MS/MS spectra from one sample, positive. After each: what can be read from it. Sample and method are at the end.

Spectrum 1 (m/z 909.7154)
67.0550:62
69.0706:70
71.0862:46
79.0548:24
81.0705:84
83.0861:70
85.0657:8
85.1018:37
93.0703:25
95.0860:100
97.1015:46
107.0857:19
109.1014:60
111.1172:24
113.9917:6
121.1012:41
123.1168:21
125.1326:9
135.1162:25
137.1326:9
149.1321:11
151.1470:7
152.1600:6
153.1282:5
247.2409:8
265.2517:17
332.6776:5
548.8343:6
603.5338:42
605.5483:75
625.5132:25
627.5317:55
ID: Ion formula probably C55H98NaO8+. Retention 1347 s.
Fragment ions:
  603.5338 C37H72NaO4+
  265.2517 C16H34NaO+
  153.1282 C10H17O+
  137.1326 C10H17+
  125.1326 C9H17+
  123.1168 C9H15+
  121.1012 C9H13+
  111.1172 C8H15+
  109.1014 C8H13+
  107.0857 C8H11+
  97.1015 C7H13+
  95.0860 C7H11+
  93.0703 C7H9+
  85.1018 C6H13+
  85.0657 C5H9O+
  83.0861 C6H11+
  81.0705 C6H9+
  79.0548 C6H7+
  71.0862 C5H11+
  69.0706 C5H9+
  67.0550 C5H7+

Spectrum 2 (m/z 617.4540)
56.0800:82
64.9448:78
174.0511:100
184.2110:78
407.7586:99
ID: Ion formula probably C34H66O7P+. A better scan would help confirm this. Much of the strong signal is not assigned to this ion. Retention 1349 s.

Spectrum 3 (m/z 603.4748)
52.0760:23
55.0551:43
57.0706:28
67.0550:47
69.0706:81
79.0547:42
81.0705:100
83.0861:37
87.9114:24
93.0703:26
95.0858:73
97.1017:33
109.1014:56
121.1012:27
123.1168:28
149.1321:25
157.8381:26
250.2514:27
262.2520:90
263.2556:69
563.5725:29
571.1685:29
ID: Fragments with one fitting formula: 109.1014 C8H13+, 97.1017 C7H13+, 95.0858 C7H11+, 93.0703 C7H9+, 83.0861 C6H11+, 81.0705 C6H9+, 79.0547 C6H7+, 69.0706 C5H9+. No confident formula. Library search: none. Retention 1352 s.

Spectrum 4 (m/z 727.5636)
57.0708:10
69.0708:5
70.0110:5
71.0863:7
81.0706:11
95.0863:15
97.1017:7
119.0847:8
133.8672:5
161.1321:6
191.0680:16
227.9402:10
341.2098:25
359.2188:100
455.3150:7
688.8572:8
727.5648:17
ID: Ion formula probably C47H76NaO4+. Retention 1353 s.

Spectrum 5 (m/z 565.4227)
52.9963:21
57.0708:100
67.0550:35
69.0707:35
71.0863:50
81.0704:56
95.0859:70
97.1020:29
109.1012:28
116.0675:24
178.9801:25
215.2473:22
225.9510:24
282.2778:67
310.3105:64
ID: Fragments with one fitting formula: 109.1012 C8H13+, 97.1020 C7H13+, 95.0859 C7H11+, 81.0704 C6H9+, 71.0863 C5H11+. No confident formula. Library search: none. Retention 1356 s.

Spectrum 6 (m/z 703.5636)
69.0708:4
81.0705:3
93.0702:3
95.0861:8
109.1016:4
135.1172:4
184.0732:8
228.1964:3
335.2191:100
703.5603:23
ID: Ion formula probably C45H76NaO4+. Retention 1365 s.

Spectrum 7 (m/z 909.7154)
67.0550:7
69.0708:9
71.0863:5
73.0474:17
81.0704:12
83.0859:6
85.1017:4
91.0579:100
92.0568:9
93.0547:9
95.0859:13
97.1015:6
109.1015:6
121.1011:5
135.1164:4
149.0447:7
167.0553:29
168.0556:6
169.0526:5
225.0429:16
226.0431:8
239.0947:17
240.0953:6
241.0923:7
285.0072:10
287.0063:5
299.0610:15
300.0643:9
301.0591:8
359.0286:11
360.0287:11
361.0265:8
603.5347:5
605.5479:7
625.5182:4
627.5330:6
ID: Fragments with one fitting formula: 109.1015 C8H13+, 97.1015 C7H13+, 95.0859 C7H11+, 93.0547 C3H9O3+, 83.0859 C6H11+, 81.0704 C6H9+, 67.0550 C5H7+. No confident formula. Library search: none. Retention 1371 s.

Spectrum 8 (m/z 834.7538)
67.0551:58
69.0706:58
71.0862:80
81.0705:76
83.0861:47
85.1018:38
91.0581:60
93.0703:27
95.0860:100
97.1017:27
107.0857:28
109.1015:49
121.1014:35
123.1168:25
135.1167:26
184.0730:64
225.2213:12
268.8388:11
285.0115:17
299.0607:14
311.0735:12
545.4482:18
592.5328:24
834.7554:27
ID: Fragments with one fitting formula: 121.1014 C9H13+, 109.1015 C8H13+, 107.0857 C8H11+, 97.1017 C7H13+, 95.0860 C7H11+, 93.0703 C7H9+, 85.1018 C6H13+, 83.0861 C6H11+, 81.0705 C6H9+, 71.0862 C5H11+, 69.0706 C5H9+. No confident formula. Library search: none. Retention 1381 s.

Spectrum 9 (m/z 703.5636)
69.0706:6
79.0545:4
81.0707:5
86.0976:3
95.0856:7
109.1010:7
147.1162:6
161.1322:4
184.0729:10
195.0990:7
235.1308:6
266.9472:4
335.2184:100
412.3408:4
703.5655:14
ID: Ion formula probably C45H76NaO4+. Retention 1386 s.

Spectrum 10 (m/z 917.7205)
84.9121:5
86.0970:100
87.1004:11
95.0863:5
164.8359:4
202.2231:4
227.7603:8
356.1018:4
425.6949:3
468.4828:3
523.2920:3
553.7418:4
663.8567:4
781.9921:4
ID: Fragments with one fitting formula: 95.0863 C7H11+, 86.0970 C5H12N+. No confident formula. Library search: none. Retention 1393 s.

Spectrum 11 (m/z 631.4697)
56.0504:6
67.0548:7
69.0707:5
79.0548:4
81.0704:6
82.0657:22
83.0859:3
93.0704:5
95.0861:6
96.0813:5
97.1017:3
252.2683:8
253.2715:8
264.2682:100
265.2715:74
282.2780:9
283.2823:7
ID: Fragments with one fitting formula: 95.0861 C7H11+, 82.0657 C5H8N+, 81.0704 C6H9+, 67.0548 C5H7+. No confident formula. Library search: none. Retention 1394 s.

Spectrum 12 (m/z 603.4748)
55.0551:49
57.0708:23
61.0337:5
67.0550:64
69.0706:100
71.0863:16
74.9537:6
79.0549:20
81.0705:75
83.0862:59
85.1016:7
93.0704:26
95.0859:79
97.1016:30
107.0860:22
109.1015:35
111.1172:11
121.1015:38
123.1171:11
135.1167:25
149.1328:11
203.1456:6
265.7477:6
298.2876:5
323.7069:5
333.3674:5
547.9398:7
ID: Fragments with one fitting formula: 149.1328 C11H17+, 123.1171 C9H15+, 121.1015 C9H13+, 111.1172 C8H15+, 109.1015 C8H13+, 107.0860 C8H11+, 97.1016 C7H13+, 95.0859 C7H11+, 93.0704 C7H9+, 85.1016 C6H13+, 83.0862 C6H11+, 81.0705 C6H9+, 79.0549 C6H7+, 69.0706 C5H9+, 67.0550 C5H7+. Ranked ion formulas (unconfirmed): C34H68O6P+ (score 0.42, explains 79%). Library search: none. Retention 1399 s.

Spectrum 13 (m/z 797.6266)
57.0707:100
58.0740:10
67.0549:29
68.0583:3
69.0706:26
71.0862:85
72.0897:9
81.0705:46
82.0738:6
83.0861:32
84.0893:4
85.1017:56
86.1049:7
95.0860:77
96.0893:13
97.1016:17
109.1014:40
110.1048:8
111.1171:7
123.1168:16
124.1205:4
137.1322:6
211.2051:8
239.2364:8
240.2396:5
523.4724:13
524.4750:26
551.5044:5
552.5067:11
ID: Fragments with one fitting formula: 111.1171 C8H15+, 109.1014 C8H13+, 97.1016 C7H13+, 95.0860 C7H11+, 85.1017 C6H13+, 83.0861 C6H11+, 81.0705 C6H9+, 71.0862 C5H11+, 69.0706 C5H9+, 67.0549 C5H7+. No confident formula. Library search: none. Retention 1406 s.

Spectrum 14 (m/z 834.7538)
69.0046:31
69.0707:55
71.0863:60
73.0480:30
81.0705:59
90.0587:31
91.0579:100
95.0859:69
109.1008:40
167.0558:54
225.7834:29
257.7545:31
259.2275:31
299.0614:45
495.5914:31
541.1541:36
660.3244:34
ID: Ion formula probably C52H100NO6+. Retention 1407 s.

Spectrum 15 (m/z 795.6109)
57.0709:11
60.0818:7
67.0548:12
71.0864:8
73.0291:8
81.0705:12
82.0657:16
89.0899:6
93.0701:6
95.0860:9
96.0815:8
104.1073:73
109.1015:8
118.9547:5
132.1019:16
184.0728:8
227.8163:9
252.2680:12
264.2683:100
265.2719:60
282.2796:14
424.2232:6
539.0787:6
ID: Fragments with one fitting formula: 109.1015 C8H13+, 104.1073 C5H14NO+, 96.0815 C6H10N+, 95.0860 C7H11+, 93.0701 C7H9+, 82.0657 C5H8N+, 81.0705 C6H9+, 73.0291 C3H5O2+, 67.0548 C5H7+. No confident formula. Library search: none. Retention 1418 s.

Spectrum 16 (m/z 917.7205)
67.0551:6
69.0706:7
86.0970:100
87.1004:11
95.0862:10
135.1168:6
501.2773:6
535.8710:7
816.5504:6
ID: Fragments with one fitting formula: 95.0862 C7H11+, 86.0970 C5H12N+, 69.0706 C5H9+. No confident formula. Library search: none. Retention 1423 s.

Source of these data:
Organism or sample type: Homo sapiens
Instrument: Q Exactive Plus
Material: blood plasma
Extract: MTBE/methanol
Clinical group: lean, no diabetes
Data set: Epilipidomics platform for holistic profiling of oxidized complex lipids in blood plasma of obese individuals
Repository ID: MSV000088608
